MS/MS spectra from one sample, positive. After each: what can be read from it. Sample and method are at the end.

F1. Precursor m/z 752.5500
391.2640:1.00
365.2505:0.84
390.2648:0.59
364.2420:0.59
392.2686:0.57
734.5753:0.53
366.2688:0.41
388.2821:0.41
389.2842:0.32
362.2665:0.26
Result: Best ion formula, uncertain: C43H77NO7P+. The selected precursor is its M+2 isotope peak. Observed at 43.0 min.

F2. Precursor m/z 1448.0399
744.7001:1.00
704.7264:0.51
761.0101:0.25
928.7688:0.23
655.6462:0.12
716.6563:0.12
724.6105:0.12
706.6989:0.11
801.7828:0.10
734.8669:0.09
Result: Composition C82H149N2O14P2+; not identified further. This ion alone may not settle the call. Much of the strong signal is not assigned to this ion. Observed at 42.9 min.

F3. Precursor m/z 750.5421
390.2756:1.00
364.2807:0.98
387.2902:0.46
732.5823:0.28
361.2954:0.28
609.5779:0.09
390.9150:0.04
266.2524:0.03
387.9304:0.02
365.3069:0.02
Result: Best ion formula, uncertain: C43H77NO7P+. Observed at 43.0 min.

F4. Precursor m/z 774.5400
390.2753:1.00 "C20H41NO4P+"
385.2738:0.33 "C25H37O3+"
184.0320:0.17
756.5757:0.14
198.0498:0.05
185.0150:0.04
633.5723:0.03
292.2634:0.02
730.6522:0.01
508.2889:0.01
Result: Best ion formula, uncertain: C45H77NO7P+. This scan alone may not settle the call. (p = 0.70). Observed at 42.5 min.

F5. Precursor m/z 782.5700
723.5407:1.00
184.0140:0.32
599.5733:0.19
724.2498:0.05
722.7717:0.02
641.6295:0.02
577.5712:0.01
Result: Best ion formula, uncertain: C42H82NNaO8P+. This scan alone may not settle the call. Much of the strong signal is not assigned to this ion. Observed at 42.5 min.

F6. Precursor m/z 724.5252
364.2840:1.00 "C22H38NO3+"
361.2834:0.30
706.5724:0.15
266.2949:0.02
583.5384:0.02
361.9048:0.01
Result: Best ion formula, uncertain: C41H75NO7P+. This scan alone may not settle the call. (p = 0.82). Observed at 43.1 min.

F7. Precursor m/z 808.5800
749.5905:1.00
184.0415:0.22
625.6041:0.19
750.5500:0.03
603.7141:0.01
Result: Best ion formula, uncertain: C44H84NNaO8P+. This scan alone may not settle the call. Observed at 43.2 min.

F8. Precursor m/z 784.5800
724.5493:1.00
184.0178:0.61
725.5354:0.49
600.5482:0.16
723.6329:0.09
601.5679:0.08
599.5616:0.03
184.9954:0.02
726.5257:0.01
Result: Best ion formula, uncertain: C44H83NO8P+. This scan alone may not settle the call. Much of the strong signal is not assigned to this ion. Observed at 42.8 min.

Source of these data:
Species: Homo sapiens
Acquired on: LTQ Orbitrap Velos
Preparation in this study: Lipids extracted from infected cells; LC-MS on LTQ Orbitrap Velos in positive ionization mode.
Material: cells
Time: 0 h post-infection
Method: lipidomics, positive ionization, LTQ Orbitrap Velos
Strain: 2B4
Treatment: icSARS-CoV delta ORF6 mutant infection
Dose: MOI 5
Dataset: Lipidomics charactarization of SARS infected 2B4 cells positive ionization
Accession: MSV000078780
